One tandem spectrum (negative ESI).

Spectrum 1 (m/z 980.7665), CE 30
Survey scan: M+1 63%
TALL (>30%):
253.218 [C16H29O2-], 267.234, 279.235, 281.249 [C18H33O2-], 980.775 [C57H107NO9P- precursor]
MEDIUM (10-30%):
134.866, 265.218 [C17H29O2-], 973.301
Identity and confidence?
C57H107NO9P-; most likely C57H108NO9P as [M-H]-. No structure assigned. Class: Glycerophospholipids. Estimated probability 0.78. RT = 1159 s.
Ranked candidates for C57H108NO9P [M-H]-: CCCCCCC=CCCCCCCCCCC(=O)NCCOP(=O)(O)OCC(COC(=O)CCCCCCCC=CCCCCCC)OC(=O)CCCCCCCCCCCCCCCCC: 0.11; CCCCCCC=CCCCCCCCCCC(=O)OCC(COP(=O)(O)OCCNC(=O)CCCCCCCCCCCCCCCCC)OC(=O)CCCCC=CCCCCCCCCC: 0.05; not listed: 0.84

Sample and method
Instrument: Thermo Orbitrap ID-X Tribrid
Run type: pooled QC
Method: negative mode lipidomics, C18
Sample: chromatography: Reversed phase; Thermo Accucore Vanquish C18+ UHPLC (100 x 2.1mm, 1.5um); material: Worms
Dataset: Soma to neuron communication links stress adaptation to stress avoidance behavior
